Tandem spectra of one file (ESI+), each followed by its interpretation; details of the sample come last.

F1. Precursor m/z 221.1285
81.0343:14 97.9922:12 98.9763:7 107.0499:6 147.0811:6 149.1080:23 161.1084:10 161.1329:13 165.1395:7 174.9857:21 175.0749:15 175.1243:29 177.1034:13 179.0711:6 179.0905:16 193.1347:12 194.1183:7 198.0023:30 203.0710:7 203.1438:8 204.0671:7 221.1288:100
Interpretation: Ion formula probably C12H17N2O2+. This spectrum alone may not be enough to confirm it. tR 10.9 min.

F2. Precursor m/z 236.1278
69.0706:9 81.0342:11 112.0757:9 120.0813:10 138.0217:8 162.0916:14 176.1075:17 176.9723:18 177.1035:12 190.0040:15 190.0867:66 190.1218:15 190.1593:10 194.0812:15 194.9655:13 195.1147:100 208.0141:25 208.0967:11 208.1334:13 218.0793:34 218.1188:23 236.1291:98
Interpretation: Likely formula C13H17NO3 ([M+H]+, ion C13H18NO3+). tR 10.9 min.

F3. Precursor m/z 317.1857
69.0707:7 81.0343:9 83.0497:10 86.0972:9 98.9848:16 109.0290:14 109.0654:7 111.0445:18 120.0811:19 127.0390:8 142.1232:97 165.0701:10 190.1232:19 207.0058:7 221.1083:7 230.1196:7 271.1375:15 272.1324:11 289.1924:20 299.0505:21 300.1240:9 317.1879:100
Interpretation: Ion formula probably C18H25N2O3+. tR 10.9 min.
Peaks:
  317.1879 C18H25N2O3+ precursor
  289.1924 C17H25N2O2+ (CO lost)
  230.1196 C14H16NO2+ (C4H9NO lost)
  221.1083 C15H13N2+ (C3H12O3 lost)
  190.1232 C12H16NO+
  165.0701 C13H9+
  142.1232 C8H16NO+
  127.0390 C6H7O3+
  120.0811 C8H10N+
  111.0445 C6H7O2+
  109.0654 C7H9O+
  109.0290 C6H5O2+
  86.0972 C5H12N+
  83.0497 C5H7O+
  81.0343 C5H5O+
  69.0707 C5H9+

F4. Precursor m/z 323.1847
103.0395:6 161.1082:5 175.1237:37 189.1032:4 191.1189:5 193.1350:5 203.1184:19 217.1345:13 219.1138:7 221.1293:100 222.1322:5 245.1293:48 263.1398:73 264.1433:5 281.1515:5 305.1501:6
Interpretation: Low-mass fragments fit 161.1082 C10H13N2+, 103.0395 C4H7O3+. tR 10.9 min.

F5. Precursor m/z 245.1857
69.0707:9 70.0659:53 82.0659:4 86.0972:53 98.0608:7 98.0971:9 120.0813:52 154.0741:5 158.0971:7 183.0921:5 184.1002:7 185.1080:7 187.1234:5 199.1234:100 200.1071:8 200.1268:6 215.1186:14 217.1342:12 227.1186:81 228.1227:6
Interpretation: Likely formula C12H24N2O3 ([M+H]+, ion C12H25N2O3+). tR 10.9 min.

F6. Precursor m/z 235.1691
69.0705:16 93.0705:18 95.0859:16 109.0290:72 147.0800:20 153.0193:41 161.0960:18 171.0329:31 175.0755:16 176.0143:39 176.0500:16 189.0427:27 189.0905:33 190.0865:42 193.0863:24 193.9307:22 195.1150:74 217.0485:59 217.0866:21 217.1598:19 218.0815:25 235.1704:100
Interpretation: Neutral losses: H2O to 217.1598. Low-mass fragments fit 109.0290 C6H5O2+, 95.0859 C7H11+, 93.0705 C7H9+, 69.0705 C5H9+. tR 10.9 min.

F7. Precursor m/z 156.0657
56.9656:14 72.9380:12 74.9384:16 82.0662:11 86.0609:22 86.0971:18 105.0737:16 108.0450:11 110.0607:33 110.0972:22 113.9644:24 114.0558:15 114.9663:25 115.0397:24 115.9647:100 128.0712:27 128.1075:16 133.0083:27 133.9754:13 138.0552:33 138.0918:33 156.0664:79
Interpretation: Ion formula probably C7H10NO3+. This spectrum alone may not be enough to confirm it. tR 10.9 min.

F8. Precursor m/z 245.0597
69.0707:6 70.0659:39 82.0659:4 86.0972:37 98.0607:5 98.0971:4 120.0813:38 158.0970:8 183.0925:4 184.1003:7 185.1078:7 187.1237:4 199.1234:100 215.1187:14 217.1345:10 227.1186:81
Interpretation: Low-mass fragments fit 120.0813 C8H10N+, 86.0972 C5H12N+, 70.0659 C4H8N+, 69.0707 C5H9+. Possible markers: 120.0813 (phenylalanine immonium), 86.0972 (leucine or isoleucine immonium), 70.0659 (proline immonium). tR 10.9 min.

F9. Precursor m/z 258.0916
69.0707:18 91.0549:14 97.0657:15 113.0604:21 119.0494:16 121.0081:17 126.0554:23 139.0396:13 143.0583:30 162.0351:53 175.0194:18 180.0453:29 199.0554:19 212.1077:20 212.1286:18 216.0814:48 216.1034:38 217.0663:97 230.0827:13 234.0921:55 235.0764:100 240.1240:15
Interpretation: Reads as metal adduct ion. tR 11.0 min.

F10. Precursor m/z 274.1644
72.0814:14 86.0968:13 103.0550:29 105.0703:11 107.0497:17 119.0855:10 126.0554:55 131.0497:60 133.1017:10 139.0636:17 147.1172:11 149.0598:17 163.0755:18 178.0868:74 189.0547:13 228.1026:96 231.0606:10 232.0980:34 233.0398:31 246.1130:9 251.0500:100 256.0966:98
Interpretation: Low-mass fragments fit 147.1172 C11H15+, 133.1017 C10H13+, 126.0554 C6H8NO2+, 105.0703 C8H9+, 103.0550 C8H7+, 86.0968 C5H12N+, 72.0814 C4H10N+. tR 11.0 min.

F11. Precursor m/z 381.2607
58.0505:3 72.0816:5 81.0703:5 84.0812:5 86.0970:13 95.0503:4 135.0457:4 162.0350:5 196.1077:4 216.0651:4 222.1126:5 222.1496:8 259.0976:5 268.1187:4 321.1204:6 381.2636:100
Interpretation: Low-mass fragments fit 86.0970 C5H12N+, 84.0812 C5H10N+, 81.0703 C6H9+, 72.0816 C4H10N+. Possible markers: 86.0970 (leucine or isoleucine immonium), 84.0812 (lysine or pipecolate immonium). tR 11.0 min.

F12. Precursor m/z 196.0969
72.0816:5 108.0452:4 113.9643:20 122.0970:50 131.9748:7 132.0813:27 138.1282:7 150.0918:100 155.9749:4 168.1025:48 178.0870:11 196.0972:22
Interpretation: [M+H]+ of C10H13NO3; best candidate, uncertain: 2-(2-formylpyrrol-1-yl)-3-methylbutanoic acid, CC(C)C(C(=O)O)n1cccc1C=O. tR 11.0 min.
Peaks:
  196.0972 C10H14NO3+ precursor
  178.0870 C10H12NO2+ (H2O lost)
  168.1025 C9H14NO2+ (CO lost)
  150.0918 C9H12NO+ (CH2O2 lost)
  132.0813 C9H10N+ (CH2O2 + H2O lost)
  122.0970 C8H12N+ (C2H2O3 lost)
  108.0452 C6H6NO+ (C4H8O2 lost)
  72.0816 C4H10N+
Candidates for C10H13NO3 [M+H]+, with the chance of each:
  2-(2-formylpyrrol-1-yl)-3-methylbutanoic acid, CC(C)C(C(=O)O)n1cccc1C=O (0.53)
  5-formyl-4-(2-methylpropyl)-1H-pyrrole-3-carboxylic acid, CC(C)Cc1c(C(=O)O)c[nH]c1C=O (0.04)
  3-tert-butyl-4-formyl-1H-pyrrole-2-carboxylic acid, CC(C)(C)c1c(C=O)c[nH]c1C(=O)O (0.03)
  none of these (0.40)

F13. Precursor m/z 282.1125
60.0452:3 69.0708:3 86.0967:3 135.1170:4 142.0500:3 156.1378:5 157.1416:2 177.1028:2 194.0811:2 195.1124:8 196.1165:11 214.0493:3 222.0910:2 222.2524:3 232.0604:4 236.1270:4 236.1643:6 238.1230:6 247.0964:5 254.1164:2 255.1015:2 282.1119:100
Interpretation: Neutral losses: CO2 to 238.1230. Low-mass fragments fit 86.0967 C5H12N+, 60.0452 C2H6NO+. Possible markers: 86.0967 (leucine or isoleucine immonium). tR 11.0 min.

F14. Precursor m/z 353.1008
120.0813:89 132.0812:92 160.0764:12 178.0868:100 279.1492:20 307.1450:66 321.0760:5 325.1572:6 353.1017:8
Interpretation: Candidate ion formulas, none certain: C12H21N2O8S+, score 0.19. Low-mass fragments fit 132.0812 C9H10N+, 120.0813 C8H10N+. Possible markers: 120.0813 (phenylalanine immonium). tR 11.0 min.

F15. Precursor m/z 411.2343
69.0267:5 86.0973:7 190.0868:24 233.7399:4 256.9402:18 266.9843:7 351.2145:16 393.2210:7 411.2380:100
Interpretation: Neutral losses: C2H4O2 to 351.2145. Low-mass fragments fit 86.0973 C5H12N+. Possible markers: 86.0973 (leucine or isoleucine immonium). tR 11.0 min.

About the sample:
Source given for the study: cereal vinegar sediment (food)
MS platform: Q Exactive HF-X
This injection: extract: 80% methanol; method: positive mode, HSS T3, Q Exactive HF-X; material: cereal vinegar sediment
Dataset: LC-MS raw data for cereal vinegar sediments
